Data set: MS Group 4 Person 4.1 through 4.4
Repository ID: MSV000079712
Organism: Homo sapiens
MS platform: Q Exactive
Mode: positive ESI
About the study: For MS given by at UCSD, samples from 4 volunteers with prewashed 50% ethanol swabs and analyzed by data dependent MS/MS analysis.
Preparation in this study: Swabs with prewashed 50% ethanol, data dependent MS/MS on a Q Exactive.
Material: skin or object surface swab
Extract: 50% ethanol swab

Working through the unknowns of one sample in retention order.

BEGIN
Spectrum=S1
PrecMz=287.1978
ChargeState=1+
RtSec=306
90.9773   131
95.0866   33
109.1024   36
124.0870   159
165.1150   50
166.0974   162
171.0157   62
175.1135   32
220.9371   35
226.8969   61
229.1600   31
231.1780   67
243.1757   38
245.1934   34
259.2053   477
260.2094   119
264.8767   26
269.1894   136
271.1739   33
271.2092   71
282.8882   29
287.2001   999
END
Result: Fragments with one fitting formula: 124.0870 C6H10N3+.

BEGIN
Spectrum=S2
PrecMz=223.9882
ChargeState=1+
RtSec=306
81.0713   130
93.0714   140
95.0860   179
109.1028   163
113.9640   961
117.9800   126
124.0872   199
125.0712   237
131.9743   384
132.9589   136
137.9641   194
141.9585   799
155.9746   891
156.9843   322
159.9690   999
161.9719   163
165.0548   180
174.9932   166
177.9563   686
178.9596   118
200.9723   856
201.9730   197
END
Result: Reads as inorganic or metal-containing ion. Confidence 0.80.

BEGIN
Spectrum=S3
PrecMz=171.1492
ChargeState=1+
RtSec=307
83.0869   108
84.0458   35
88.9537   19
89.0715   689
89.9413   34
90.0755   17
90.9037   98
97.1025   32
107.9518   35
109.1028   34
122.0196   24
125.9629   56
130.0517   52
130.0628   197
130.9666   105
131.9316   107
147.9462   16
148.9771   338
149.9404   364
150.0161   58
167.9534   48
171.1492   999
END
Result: Best ion formula, uncertain: C9H19N2O+. This spectrum alone may not be enough to confirm it.

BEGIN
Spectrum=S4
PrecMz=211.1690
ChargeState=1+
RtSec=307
81.0704   283 C6H9+
83.0860   210 C6H11+
85.0289   583 C4H5O2+
88.0770   199
91.0548   453 C7H7+
95.0860   531 C7H11+
97.0653   306 C6H9O+
97.1016   277 C7H13+
99.0445   384 C5H7O2+
109.1014   391 C8H13+
111.1183   128
113.0612   188
115.1133   298
121.1027   139
123.1185   185
127.0769   159
135.1185   132
149.0614   129
165.1640   232 C12H21+ loss of CH2O2
175.1505   146
193.1587   343 C13H21O+ loss of H2O
211.1691   999 precursor
END
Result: Ion C13H23O2+, likely [M+H]+ of C13H22O2; structure open. Confidence 0.81.

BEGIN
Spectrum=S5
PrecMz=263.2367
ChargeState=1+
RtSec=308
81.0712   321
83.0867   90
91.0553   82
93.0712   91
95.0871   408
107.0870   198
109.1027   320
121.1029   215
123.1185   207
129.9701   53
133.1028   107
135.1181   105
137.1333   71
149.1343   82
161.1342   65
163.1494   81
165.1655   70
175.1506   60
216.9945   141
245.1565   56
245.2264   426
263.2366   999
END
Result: Ion formula C18H31O+; adduct and structure open. This scan alone may not settle the call.

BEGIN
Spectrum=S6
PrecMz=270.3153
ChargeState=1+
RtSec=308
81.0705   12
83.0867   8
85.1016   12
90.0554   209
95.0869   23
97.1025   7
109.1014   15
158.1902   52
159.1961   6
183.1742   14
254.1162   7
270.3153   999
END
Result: Ion formula C18H40N+; adduct and structure open. This scan alone may not settle the call.

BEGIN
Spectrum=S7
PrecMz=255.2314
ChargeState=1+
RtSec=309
81.0704   574 C6H9+
83.0861   723 C6H11+
85.1025   245
93.0713   227
95.0860   637 C7H11+
97.0651   328 C6H9O+
97.1017   659 C7H13+
107.0860   317 C8H11+
109.1028   465
111.0820   208
121.1014   436 C9H13+
123.1185   248
125.0977   239
135.1168   524 C10H15+
139.1135   264
140.0682   999
149.1328   442
153.1291   252
163.1481   422
195.1409   197
219.2108   611 C16H27+ loss of 2 H2O
237.2218   296 C16H29O+ loss of H2O
END
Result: Ion formula C16H31O2+; adduct and structure open. Likely class: Fatty Acyls. Confidence 1.00.

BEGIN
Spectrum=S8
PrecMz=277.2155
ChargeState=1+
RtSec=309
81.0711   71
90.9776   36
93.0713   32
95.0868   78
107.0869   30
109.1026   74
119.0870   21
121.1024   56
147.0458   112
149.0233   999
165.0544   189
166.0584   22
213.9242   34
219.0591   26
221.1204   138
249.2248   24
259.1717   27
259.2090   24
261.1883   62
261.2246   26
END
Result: Best ion formula, uncertain: C18H29O2+. This scan alone may not settle the call. Some main peaks are unassigned, so the spectrum may be mixed.

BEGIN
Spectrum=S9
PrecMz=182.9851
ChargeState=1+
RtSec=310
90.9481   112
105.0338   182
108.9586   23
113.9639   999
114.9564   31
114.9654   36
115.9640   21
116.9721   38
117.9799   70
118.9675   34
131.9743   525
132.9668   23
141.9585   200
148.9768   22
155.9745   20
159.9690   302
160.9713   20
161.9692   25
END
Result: Reads as inorganic or metal-containing ion. Confidence 0.80.

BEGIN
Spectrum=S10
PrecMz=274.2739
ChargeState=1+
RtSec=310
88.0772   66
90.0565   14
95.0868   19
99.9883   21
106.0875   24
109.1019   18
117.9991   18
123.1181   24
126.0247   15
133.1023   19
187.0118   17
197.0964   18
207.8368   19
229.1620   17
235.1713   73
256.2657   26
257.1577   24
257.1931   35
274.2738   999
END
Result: Best ion formula, uncertain: C16H36NO2+.

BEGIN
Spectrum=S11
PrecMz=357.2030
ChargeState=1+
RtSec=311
90.9780   71
102.8698   36
128.0793   47
132.0699   35
267.1761   37
311.1657   84
311.1976   999 C19H28NaO2+ loss of CH2O2
312.2026   260
317.2123   300 C20H29O3+ loss of HNaO
322.6843   33
357.2025   424 precursor
END
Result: Best ion formula, uncertain: C20H30NaO4+. Confidence 0.87.

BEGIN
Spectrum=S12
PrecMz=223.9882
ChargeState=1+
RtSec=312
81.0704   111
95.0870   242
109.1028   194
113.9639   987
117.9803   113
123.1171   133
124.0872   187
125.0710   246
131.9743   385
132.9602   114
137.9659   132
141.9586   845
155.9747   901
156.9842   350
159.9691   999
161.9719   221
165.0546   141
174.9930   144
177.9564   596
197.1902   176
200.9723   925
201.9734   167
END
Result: Reads as inorganic or metal-containing ion. Confidence 0.80.

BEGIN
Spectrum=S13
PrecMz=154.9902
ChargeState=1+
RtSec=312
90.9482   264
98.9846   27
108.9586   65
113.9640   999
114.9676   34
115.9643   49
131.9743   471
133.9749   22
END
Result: Reads as inorganic or metal-containing ion. Confidence 0.80.

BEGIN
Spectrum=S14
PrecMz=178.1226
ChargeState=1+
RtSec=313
81.0709   10
88.0221   38
91.0547   113 C7H7+ loss of C4H9NO
95.0868   19
107.0865   9
109.1024   9
113.9639   51
116.9734   22
119.0494   423 C8H7O+ loss of C3H9N
120.0541   34
121.0658   18 C8H9O+ loss of C3H7N
128.9523   33
131.9761   23
138.9941   23
146.9634   27
155.9748   68
178.1225   999 precursor
END
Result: Ion formula C11H16NO+; adduct and structure open. This scan alone may not settle the call. Confidence 0.97.

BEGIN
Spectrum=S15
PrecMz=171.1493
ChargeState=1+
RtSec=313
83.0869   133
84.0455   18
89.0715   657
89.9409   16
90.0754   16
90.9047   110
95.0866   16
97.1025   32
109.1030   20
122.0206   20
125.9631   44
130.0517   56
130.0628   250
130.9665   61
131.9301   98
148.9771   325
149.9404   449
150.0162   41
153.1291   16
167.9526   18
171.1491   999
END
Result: Ion formula C9H19N2O+; adduct and structure open. This scan alone may not settle the call.

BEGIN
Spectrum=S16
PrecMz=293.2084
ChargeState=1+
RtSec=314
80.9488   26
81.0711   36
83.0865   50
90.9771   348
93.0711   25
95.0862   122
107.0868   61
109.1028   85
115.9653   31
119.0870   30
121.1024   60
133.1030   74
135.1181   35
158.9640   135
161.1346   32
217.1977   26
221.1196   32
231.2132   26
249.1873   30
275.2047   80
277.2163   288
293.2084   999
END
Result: Best ion formula, uncertain: C16H30NaO3+. This ion alone may not settle the call.

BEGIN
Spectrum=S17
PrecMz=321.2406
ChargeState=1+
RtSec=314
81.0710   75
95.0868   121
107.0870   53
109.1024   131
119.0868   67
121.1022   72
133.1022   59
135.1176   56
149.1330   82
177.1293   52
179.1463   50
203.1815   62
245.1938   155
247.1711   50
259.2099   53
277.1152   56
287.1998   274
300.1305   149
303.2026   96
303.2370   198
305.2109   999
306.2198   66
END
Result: Not annotated.

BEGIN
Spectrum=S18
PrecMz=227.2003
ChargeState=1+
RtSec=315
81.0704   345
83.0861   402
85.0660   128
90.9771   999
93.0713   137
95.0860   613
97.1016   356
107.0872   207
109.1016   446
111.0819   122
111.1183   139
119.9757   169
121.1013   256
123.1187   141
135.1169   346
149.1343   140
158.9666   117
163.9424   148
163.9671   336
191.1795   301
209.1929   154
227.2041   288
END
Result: Ion C14H27O2+, likely [M+H]+ of C14H26O2; structure open.

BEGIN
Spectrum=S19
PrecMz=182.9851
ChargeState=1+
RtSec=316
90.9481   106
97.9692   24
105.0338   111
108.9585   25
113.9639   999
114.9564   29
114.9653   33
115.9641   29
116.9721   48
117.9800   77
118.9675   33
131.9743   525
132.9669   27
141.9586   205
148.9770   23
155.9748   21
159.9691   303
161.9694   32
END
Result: Reads as inorganic or metal-containing ion. Confidence 0.80.

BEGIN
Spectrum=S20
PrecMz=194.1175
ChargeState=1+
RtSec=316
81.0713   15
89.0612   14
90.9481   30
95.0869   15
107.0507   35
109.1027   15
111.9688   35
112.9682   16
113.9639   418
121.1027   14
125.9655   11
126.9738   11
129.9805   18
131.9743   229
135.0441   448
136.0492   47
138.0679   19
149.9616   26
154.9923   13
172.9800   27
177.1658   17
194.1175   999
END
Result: Ion formula C11H16NO2+; adduct and structure open. This scan alone may not settle the call.

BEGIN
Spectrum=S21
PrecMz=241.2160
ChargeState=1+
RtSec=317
81.0705   287 C6H9+
83.0861   179 C6H11+
85.0662   101
93.0712   91
95.0860   394 C7H11+
97.1027   169
99.0819   69
107.0859   135 C8H11+
109.1028   384
111.1181   63
113.0972   57 C7H13O+
121.1016   117 C9H13+
123.1171   204 C9H15+
135.1186   137
137.1337   33 C10H17+
142.1607   60
149.1323   127
163.1497   34
178.9769   30
200.2035   78
205.1953   143 C15H25+ loss of 2 H2O
241.2159   999 precursor
END
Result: Ion formula C15H29O2+; adduct and structure open. This scan alone may not settle the call. Confidence 0.97.

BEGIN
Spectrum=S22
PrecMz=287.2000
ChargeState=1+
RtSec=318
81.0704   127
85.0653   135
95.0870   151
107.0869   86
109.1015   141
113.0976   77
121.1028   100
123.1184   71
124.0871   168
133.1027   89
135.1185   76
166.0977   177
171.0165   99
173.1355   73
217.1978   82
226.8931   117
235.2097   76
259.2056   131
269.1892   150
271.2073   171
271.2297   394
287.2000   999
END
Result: Ion formula C19H27O2+; adduct and structure open. This ion alone may not settle the call.
